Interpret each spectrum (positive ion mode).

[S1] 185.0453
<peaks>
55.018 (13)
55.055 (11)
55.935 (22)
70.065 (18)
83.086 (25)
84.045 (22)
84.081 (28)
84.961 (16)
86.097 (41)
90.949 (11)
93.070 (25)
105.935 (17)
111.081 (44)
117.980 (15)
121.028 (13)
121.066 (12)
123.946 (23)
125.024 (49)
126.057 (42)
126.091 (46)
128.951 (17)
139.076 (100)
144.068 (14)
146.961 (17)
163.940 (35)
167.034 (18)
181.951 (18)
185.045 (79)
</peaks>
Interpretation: Mass differences fit H2O to 167.034, C2H4O2 to 125.024, CH2O2 + H2O to 121.028. By mass alone: 55.055 C4H7+, 55.018 C3H3O+. Formula: undetermined. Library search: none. Eluted at 1.7 min.

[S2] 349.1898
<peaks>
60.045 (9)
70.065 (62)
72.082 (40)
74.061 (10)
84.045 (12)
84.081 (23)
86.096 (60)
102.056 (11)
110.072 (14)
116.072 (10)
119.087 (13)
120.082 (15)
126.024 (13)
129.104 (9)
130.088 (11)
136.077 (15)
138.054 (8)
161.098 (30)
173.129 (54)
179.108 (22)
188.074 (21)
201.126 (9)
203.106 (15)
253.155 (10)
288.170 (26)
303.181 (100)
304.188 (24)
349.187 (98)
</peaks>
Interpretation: By mass alone: 86.096 C5H12N+, 84.081 C5H10N+, 84.045 C4H6NO+, 74.061 C3H8NO+, 72.082 C4H10N+, 70.065 C4H8N+, 60.045 C2H6NO+. Possible markers: 86.096 (leucine or isoleucine immonium), 84.081 (lysine or pipecolate immonium), 70.065 (proline immonium). Formula: undetermined. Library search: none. Eluted at 1.8 min.

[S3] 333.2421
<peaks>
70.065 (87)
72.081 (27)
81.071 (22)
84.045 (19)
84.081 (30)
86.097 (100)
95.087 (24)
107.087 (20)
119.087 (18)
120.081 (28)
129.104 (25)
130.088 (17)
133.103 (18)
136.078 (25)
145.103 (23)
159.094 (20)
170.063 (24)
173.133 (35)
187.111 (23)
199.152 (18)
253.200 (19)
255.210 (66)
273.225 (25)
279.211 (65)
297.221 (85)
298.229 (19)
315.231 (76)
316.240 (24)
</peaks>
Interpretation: Mass differences fit H2O to 315.231, 2 H2O to 297.221, 3 H2O to 279.211. By mass alone: 173.133 C13H17+, 120.081 C8H10N+, 86.097 C5H12N+, 84.081 C5H10N+, 84.045 C4H6NO+, 81.071 C6H9+, 72.081 C4H10N+, 70.065 C4H8N+. Possible markers: 120.081 (phenylalanine immonium), 86.097 (leucine or isoleucine immonium), 84.081 (lysine or pipecolate immonium). Formula: undetermined. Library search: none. Eluted at 1.7 min.

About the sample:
Species: Mus musculus
Acquired on: Q-Exactive
Preparation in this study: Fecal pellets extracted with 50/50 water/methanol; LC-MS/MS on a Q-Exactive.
Time: collection 6
Cage: 6
Treatment: intermittent hypoxia (IHH)
Setting: In chamber
Latitude and longitude as deposited: 32.84 N, 117.26 W
Material: feces
Dose: 6 weeks
Medium: high-fat diet
Genotype: LDLR knockout
Extract: 50/50 water/methanol
Title: Mouse Fecal Metabolites
Tags: Mouse, Fecal, Feces
